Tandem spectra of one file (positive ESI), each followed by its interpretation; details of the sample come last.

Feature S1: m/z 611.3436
73.033|54  124.076|81 [C7H10NO+]  180.102|999 [C10H14NO2+]  181.106|253  287.139|78 [C16H19N2O3+]  289.860|75  301.153|97  303.170|635 [C17H23N2O3+]  304.174|95  319.166|145 [C17H23N2O4+]  343.167|82  344.174|97  361.174|70  447.096|72  468.249|82 [C26H34N3O5+]
Which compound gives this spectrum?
C33H47N4O7+; most likely C33H46N4O7 as [M+H]+. No structure assigned. Likely class: Tetrapyrroles and derivatives. RT 4.1 min.

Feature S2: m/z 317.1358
81.070|37 [C6H9+]  95.086|34 [C7H11+]  107.086|39 [C8H11+]  109.102|46 [C8H13+]  121.101|39 [C9H13+]  133.101|39 [C10H13+]  145.102|31 [C11H13+]  147.117|48 [C11H15+]  159.117|38 [C12H15+]  163.112|21 [C11H15O+]  197.133|35 [C15H17+]  215.144|32 [C15H19O+]  253.196|65  271.206|133  299.125|480 [C16H20NaO4+ loss of H2O]  299.197|58  300.129|55  317.136|999 [precursor]
What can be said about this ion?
C16H22NaO5+; most likely C16H22O5 as [M+Na]+. No structure assigned. RT 4.2 min.

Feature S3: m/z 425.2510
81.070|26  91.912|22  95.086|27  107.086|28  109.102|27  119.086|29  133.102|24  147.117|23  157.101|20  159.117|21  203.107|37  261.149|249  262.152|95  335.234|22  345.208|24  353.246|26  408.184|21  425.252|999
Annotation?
Small ions: 159.117 C12H15+, 157.101 C12H13+, 147.117 C11H15+, 133.102 C10H13+, 119.086 C9H11+, 109.102 C8H13+, 107.086 C8H11+, 95.086 C7H11+, 81.070 C6H9+. RT 4.2 min.

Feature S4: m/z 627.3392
83.086|48 [C6H11+]  126.091|41 [C7H12NO+]  166.088|26  180.102|54 [C10H14NO2+]  299.139|99 [C17H19N2O3+]  301.155|29  318.124|25  326.286|24  359.160|117 [C19H23N2O5+]  361.176|26  377.171|999 [C19H25N2O6+]  377.217|44 [C18H33O8+]  378.174|104  448.143|25  466.233|140 [C26H32N3O5+]  484.245|47 [C26H34N3O6+]  502.255|295 [C26H36N3O7+]  591.327|28
What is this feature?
Tentative composition C33H47N4O8+. RT 3.7 min.

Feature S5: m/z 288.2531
69.070|160 [C5H9+]  81.071|106 [C6H9+]  83.086|138 [C6H11+]  90.977|114  95.086|141 [C7H11+]  97.102|94 [C7H13+]  109.101|252 [C8H13+]  111.117|42 [C8H15+]  121.102|41 [C9H13+]  133.102|40 [C10H13+]  135.117|72 [C10H15+]  159.118|44  243.212|80  252.232|744 [C16H30NO+ loss of 2 H2O]  253.237|90  270.243|999 [C16H32NO2+ loss of H2O]  271.247|100  288.253|539 [precursor]
Best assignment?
Tentatively the lipid SPB 16:1;O3 (C16H33NO3, [M+H]+). RT 4.1 min.

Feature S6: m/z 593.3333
55.055|45 [C4H7+]  81.070|85 [C6H9+]  83.086|96 [C6H11+]  124.076|86 [C7H10NO+]  126.091|96 [C7H12NO+]  152.070|48 [C8H10NO2+]  166.086|313 [C9H12NO2+]  178.086|64 [C10H12NO2+]  180.102|134 [C10H14NO2+]  285.160|55 [C17H21N2O2+]  301.154|47 [C17H21N2O3+]  344.173|64  345.181|999 [C19H25N2O4+]  346.185|94  468.249|426 [C26H34N3O5+]  469.253|54  470.266|174 [C26H36N3O5+]  593.334|372 [precursor]
What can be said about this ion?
Tentatively Urobilinogen, CCC1=C(C)C(Cc2[nH]c(Cc3[nH]c(CC4NC(=O)C(C)=C4CC)c(C)c3CCC(=O)O)c(CCC(=O)O)c2C)NC1=O (C33H44N4O6, [M+H]+). Likely class: Tetrapyrroles and derivatives. RT 3.8 min.
Possible structures for C33H44N4O6 [M+H]+ (probability): Urobilinogen, CCC1=C(C)C(Cc2[nH]c(Cc3[nH]c(CC4NC(=O)C(C)=C4CC)c(C)c3CCC(=O)O)c(CCC(=O)O)c2C)NC1=O, p=0.54; something else, p=0.46

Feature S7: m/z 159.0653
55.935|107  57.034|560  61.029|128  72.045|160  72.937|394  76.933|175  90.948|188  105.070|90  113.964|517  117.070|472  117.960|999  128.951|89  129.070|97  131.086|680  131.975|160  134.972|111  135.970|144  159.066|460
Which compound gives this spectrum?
Tentative composition C7H11O4+. This scan alone may not settle the call. RT 3.7 min.

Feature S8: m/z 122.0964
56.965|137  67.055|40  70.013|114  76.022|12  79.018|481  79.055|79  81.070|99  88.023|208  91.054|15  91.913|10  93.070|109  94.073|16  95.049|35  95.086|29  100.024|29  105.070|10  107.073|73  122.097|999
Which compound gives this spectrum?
C8H12N+; most likely C8H11N as [M+H]+. No structure assigned. RT 3.7 min.

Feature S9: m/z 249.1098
81.070|83 [C6H9+]  91.054|50 [C7H7+]  95.086|55 [C7H11+]  105.070|56 [C8H9+]  109.101|54 [C8H13+]  121.101|82 [C9H13+]  135.117|54 [C10H15+]  147.117|47 [C11H15+]  157.102|63 [C12H13+ loss of H5NaO4]  175.076|80 [C11H11O2+ loss of CH7NaO2]  189.091|195 [C12H13O2+ loss of H5NaO2]  189.163|44  203.107|274  203.143|45  231.101|59  231.175|58  232.110|62  249.110|999 [precursor]
Identity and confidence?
Tentative composition C12H18NaO4+. RT 3.9 min.

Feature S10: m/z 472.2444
124.076|51 [C7H10NO+]  168.066|70 [C8H10NO3+]  180.102|999 [C10H14NO2+]  181.105|55  303.170|248 [C17H23N2O3+]  304.174|26  347.161|257 [C18H23N2O5+]  348.164|26  472.245|21 [precursor]
Which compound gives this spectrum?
Tentative composition C25H34N3O6+. This scan alone may not settle the call. RT 3.7 min.

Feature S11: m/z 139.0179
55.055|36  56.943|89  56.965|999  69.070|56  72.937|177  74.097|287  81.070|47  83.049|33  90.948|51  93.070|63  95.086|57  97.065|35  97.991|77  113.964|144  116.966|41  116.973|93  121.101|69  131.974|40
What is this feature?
Reads as inorganic or metal-containing ion. RT 3.7 min.

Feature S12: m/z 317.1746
67.055|83 [C5H7+]  95.086|412 [C7H11+]  107.086|74 [C8H11+]  131.086|93 [C10H11+]  157.101|85 [C12H13+]  189.091|194 [C12H13O2+]  203.106|339 [C13H15O2+]  216.115|97 [C14H16O2+•]  229.122|95 [C15H17O2+ loss of C4H8O2]  243.138|164 [C16H19O2+ loss of C3H6O2]  253.196|208  257.129|346  271.171|226 [C18H23O2+ loss of CH2O2]  271.206|244  285.124|295  299.164|295 [C19H23O3+ loss of H2O]  299.200|177  317.175|999 [precursor]
Best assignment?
C19H25O4+; most likely C19H24O4 as [M+H]+. No structure assigned. RT 4.1 min.
Possible structures for C19H24O4 [M+H]+ (probability): gibberellin A9, C=C1CC23CC1CCC2C12CCCC(C)(C(=O)O1)C2C3C(=O)O, p=0.18; CC1(C(=O)O)CCCC2(C)C3C=CC(=CC(=O)O)C=C3CCC12, p=0.14; something else, p=0.68

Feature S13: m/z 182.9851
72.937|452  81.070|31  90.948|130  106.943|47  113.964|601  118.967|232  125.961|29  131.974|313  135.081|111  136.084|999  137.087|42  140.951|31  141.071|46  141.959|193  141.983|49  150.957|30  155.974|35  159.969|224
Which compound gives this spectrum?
Reads as inorganic or metal-containing ion. RT 3.8 min.

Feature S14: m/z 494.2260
64.943|46  147.065|55 [C6H11O4+]  149.132|54 [C11H17+]  157.102|57 [C12H13+]  180.102|232 [C10H14NO2+]  191.056|58  202.084|999 [C10H13NNaO2+]  210.263|55  262.291|52  366.187|56  494.228|560 [precursor]
Annotation?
Tentative composition C25H33N3NaO6+. Another ion of the same compound would help confirm this. RT 3.8 min.

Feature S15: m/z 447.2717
81.070|98 [C6H9+]  95.086|203 [C7H11+]  107.086|220 [C8H11+]  109.101|275 [C8H13+]  119.086|110 [C9H11+]  121.101|116 [C9H13+]  131.085|70 [C10H11+]  133.102|119 [C10H13+]  135.117|112 [C10H15+]  145.101|84 [C11H13+]  147.117|130 [C11H15+]  155.087|72 [C12H11+]  159.117|83 [C12H15+]  279.211|191 [C21H27+]  297.221|550 [C21H29O+]  315.233|550 [C21H31O2+]  333.243|999 [C21H33O3+]  447.269|419 [precursor]
What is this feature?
C24H40NaO6+; most likely C24H40O6 as [M+Na]+. No structure assigned. This scan alone may not settle the call. RT 3.8 min.

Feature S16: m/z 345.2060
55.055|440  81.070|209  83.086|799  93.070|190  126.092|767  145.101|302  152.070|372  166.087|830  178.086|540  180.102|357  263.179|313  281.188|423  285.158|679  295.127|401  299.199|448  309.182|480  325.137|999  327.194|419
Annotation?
Composition C21H29O4+; not identified further. RT 3.9 min.

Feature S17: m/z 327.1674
95.085|25 [C7H11+]  97.909|12  107.086|13  125.972|12  130.050|22 [C5H8NO3+]  133.102|13  141.934|11  147.066|16  148.073|22 [C7H11NNaO+]  149.132|12  151.841|14  184.073|15  201.127|28 [C14H17O+]  202.084|543 [C10H13NNaO2+]  203.087|18  277.053|13  320.375|12  327.168|999 [precursor]
What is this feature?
Tentative composition C17H24N2NaO3+. RT 3.9 min.

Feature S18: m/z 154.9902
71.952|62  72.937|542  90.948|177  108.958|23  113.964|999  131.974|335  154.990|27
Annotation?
Reads as inorganic or metal-containing ion. RT 3.8 min.

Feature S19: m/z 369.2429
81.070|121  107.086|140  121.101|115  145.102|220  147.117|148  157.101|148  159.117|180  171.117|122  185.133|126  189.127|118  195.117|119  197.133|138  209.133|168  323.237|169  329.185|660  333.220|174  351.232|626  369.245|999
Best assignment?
Losses from the precursor: H2O to 351.232, CH2O2 to 323.237. Small ions: 171.117 C13H15+, 159.117 C12H15+, 157.101 C12H13+, 147.117 C11H15+, 145.102 C11H13+, 121.101 C9H13+, 107.086 C8H11+, 81.070 C6H9+. RT 4.1 min.

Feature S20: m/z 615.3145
134.096|49 [C9H12N+]  146.058|106 [C7H9NNaO+]  148.073|475 [C7H11NNaO+]  189.076|76  190.083|310  202.084|999 [C10H13NNaO2+]  307.144|73 [C19H19N2O2+]  313.153|202 [C16H22N2NaO3+]  315.167|174  320.346|56  322.165|86 [C17H24NO5+]  325.152|222  327.168|54  365.148|190 [C19H22N2NaO4+]  366.157|339 [C22H21N3NaO+]  490.231|64 [C26H33N3NaO5+]  491.236|89 [C32H31N2O3+]  615.317|369 [precursor]
Which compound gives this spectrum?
Tentatively Urobilinogen, CCC1=C(C)C(Cc2[nH]c(Cc3[nH]c(CC4NC(=O)C(C)=C4CC)c(C)c3CCC(=O)O)c(CCC(=O)O)c2C)NC1=O (C33H44N4O6, [M+Na]+). Likely class: Tetrapyrroles and derivatives. RT 3.8 min.
Possible structures for C33H44N4O6 [M+Na]+ (probability): Urobilinogen, CCC1=C(C)C(Cc2[nH]c(Cc3[nH]c(CC4NC(=O)C(C)=C4CC)c(C)c3CCC(=O)O)c(CCC(=O)O)c2C)NC1=O, p=0.68; CCC1=C(C)C(Cc2[nH]c(Cc3[nH]c(CC4NC(=O)C(CC)=C4C)c(C)c3CCC(=O)O)c(CCC(=O)O)c2C)NC1=O, p=0.08; something else, p=0.24

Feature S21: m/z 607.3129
124.076|109 [C7H10NO+]  140.068|25  180.102|999 [C10H14NO2+]  181.105|57  182.082|29  303.170|340 [C17H23N2O3+]  304.174|33  315.133|32  482.228|21
Which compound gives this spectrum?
Tentative composition C33H43N4O7+. Likely class: Tetrapyrroles and derivatives. RT 4.1 min.

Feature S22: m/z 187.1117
55.055|24 [C4H7+]  57.071|25 [C4H9+]  61.011|23  70.045|24  74.097|117  83.086|98 [C6H11+]  84.960|25  88.022|318  98.878|26  117.070|32 [C9H9+ loss of C4H6O]  123.080|28 [C8H11O+ loss of C5H4]  131.086|55 [C10H11+ loss of C3H4O]  145.101|166 [C11H13+ loss of C2H2O]  159.080|46 [C11H11O+ loss of C2H4]  159.117|161 [C12H15+ loss of CO]  169.101|32 [C13H13+ loss of H2O]  172.089|167 [C12H12O+•]  187.112|999 [precursor]
What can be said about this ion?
Tentative composition C13H15O+. RT 4.0 min.

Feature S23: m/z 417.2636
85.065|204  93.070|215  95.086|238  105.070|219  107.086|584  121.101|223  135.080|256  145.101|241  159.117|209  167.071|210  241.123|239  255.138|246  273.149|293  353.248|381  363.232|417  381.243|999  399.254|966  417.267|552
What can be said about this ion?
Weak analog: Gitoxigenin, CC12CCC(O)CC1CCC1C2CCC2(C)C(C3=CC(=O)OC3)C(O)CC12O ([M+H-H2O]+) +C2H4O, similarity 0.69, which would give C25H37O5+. Tentative formulas, best first: C25H37O5+ (score 0.96, explains 100%). Assuming C25H37O5+: fragments: 399.254 C25H35O4+, 381.243 C25H33O3+, 363.232 C25H31O2+, 353.248 C24H33O2+, 273.149 C17H21O3+, 255.138 C17H19O2+, 241.123 C16H17O2+, 167.071 C9H11O3+, 159.117 C12H15+, 145.101 C11H13+, 135.080 C9H11O+, 121.101 C9H13+, 107.086 C8H11+, 105.070 C8H9+, 95.086 C7H11+, 93.070 C7H9+, 85.065 C5H9O+. Losses from the precursor: H2O to 399.254, 2 H2O to 381.243, 3 H2O to 363.232, CH2O2 + H2O to 353.248. RT 4.2 min.

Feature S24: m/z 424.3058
81.070|115 [C6H9+]  95.086|118 [C7H11+]  133.101|54 [C10H13+]  159.117|54 [C12H15+]  211.148|134 [C16H19+]  221.154|54 [C14H21O2+]  229.159|144 [C16H21O+]  261.148|323  285.160|89  300.183|476  301.187|82  317.227|95  335.237|411 [C24H31O+ loss of H11NO4]  353.248|817 [C24H33O2+ loss of H9NO3]  354.250|86  371.259|999 [C24H35O3+ loss of 2 H2O + NH3]  372.263|176  389.268|120 [C24H37O4+ loss of H2O + NH3]
What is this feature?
C24H42NO5+; most likely C24H38O5 as [M+NH4]+. No structure assigned. Likely class: Steroids and steroid derivatives. RT 4.2 min.
Possible structures for C24H38O5 [M+NH4]+ (probability): 3-alpha-7-beta-12-keto, CC(CCC(=O)O)C1CCC2C3C(O)CC4CC(O)CCC4(C)C3CC(=O)C12C, p=0.26; 7-Ketodeoxycholic acid, CC(CCC(=O)O)C1CCC2C3C(=O)CC4CC(O)CCC4(C)C3CC(O)C12C, p=0.13; 3beta,7alpha,12alpha-Trihydroxychol-5-en-24-oic Acid, CC(CCC(=O)O)C1CCC2C3C(O)C=C4CC(O)CCC4(C)C3CC(O)C12C, p=0.08; 3-Dehydrocholic acid, CC(CCC(=O)O)C1CCC2C3C(O)CC4CC(=O)CCC4(C)C3CC(O)C12C, p=0.04; something else, p=0.49

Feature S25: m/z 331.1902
75.045|35  81.070|36  95.086|70 [C7H11+]  107.085|62 [C8H11+]  173.096|65 [C12H13O+]  187.113|82 [C13H15O+]  197.097|32  209.133|108 [C16H17+]  211.112|368 [C15H15O+]  211.146|48  225.128|38  249.164|81 [C19H21+ loss of CH6O4]  267.174|999 [C19H23O+ loss of CH2O2 + H2O]  268.177|87  285.185|368 [C19H25O2+ loss of CH2O2]  313.180|76 [C20H25O3+ loss of H2O]  313.214|54  331.191|367 [precursor]
Which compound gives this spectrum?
[M+H]+ of C20H26O4; a weak lead is 15-Hydroxy-7-oxodehydroabietic acid, CC(C)(O)c1ccc2c(c1)C(=O)CC1C(C)(C(=O)O)CCCC21C or something close to it. Likely class: Prenol lipids. RT 3.8 min.
Possible structures for C20H26O4 [M+H]+ (probability): 15-Hydroxy-7-oxodehydroabietic acid, CC(C)(O)c1ccc2c(c1)C(=O)CC1C(C)(C(=O)O)CCCC21C, p=0.24; C=C(CO)c1ccc2c(c1)C(O)CC1C(C)(C(=O)O)CCCC21C, p=0.12; something else, p=0.64

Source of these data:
Organism or sample type: Rattus norvegicus
Instrument: Q Exactive
Preparation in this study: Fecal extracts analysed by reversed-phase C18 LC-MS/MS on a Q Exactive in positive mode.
Setting: normal light-dark cycle
Treatment: prebiotic diet
Material: feces
Project: ONR Primary - Rat - fecal
Accession: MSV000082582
